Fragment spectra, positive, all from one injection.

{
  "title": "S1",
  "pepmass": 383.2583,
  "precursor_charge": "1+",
  "data": [[69.071,9,"C5H9+"],[81.070,20,"C6H9+"],[93.070,11,"C7H9+"],[95.086,29,"C7H11+"],[105.070,10,"C8H9+"],[107.086,12,"C8H11+"],[119.086,9,"C9H11+"],[121.065,6,"C8H9O+"],[121.102,12,"C9H13+"],[133.102,7,"C10H13+"],[135.117,11,"C10H15+"],[145.102,21,"C11H13+"],[159.118,7],[161.133,7,"C12H17+"],[163.113,6,"C11H15O+"],[169.102,10,"C13H13+"],[171.117,19,"C13H15+"],[173.133,11,"C13H17+"],[185.134,8,"C14H17+"],[197.132,9,"C15H17+"],[199.149,8,"C15H19+"],[201.129,7],[203.143,7,"C14H19O+"],[227.180,8,"C17H23+"],[255.177,6],[347.238,8,"C25H31O+ (2 H2O lost)"],[365.251,36],[383.258,100,"precursor"]]
}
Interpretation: Tentative composition C25H35O3+. Eluted at 4.8 min.

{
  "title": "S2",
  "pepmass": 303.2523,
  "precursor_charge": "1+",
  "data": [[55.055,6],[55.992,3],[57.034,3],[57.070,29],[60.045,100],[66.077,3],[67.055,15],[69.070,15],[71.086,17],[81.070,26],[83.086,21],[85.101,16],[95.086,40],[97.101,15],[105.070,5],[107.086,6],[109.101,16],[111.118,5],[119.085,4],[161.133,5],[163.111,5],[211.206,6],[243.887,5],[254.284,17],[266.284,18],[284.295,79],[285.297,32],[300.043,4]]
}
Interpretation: Likely formula C17H34O4 ([M+H]+, ion C17H35O4+). Eluted at 6.0 min.

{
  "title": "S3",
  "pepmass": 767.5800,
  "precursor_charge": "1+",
  "data": [[50.896,3],[81.070,33,"C6H9+"],[91.913,7],[95.086,6,"C7H11+"],[107.086,5,"C8H11+"],[109.101,5,"C8H13+"],[119.085,4,"C9H11+"],[121.101,5,"C9H13+"],[135.117,19,"C10H15+"],[138.178,3],[147.117,4,"C11H15+"],[149.133,8,"C11H17+"],[161.132,17,"C12H17+"],[175.148,7,"C13H19+"],[189.165,5,"C14H21+"],[211.150,4],[221.154,9,"C14H21O2+"],[233.105,4],[261.181,4],[357.279,100,"C24H37O2+"],[358.284,16]]
}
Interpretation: Tentatively CC(CCC(=O)OC1CCC2(C)C(CCC3C2CC(O)C2(C)C(C(C)CCC(=O)O)CCC32)C1)C1CCC2C3CCC4CC(O)CCC4(C)C3CC(O)C12C or a related isomer (C48H78O7, [M+H]+). Eluted at 5.1 min.

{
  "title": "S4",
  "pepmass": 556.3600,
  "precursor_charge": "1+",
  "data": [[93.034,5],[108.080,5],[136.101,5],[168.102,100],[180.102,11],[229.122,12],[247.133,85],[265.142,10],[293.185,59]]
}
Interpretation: Small ions: 108.080 C7H10N+. Formula candidates: C28H50N3O8+, score 0.11. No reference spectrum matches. Eluted at 4.8 min.

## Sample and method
Sample origin: Rattus norvegicus
Acquired on: Q Exactive
Preparation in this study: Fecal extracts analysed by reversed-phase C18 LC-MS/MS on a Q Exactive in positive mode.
Setting: chronic disruption of rhythms
Material: feces
Treatment: prebiotic diet
Project: ONR Primary - Rat - fecal
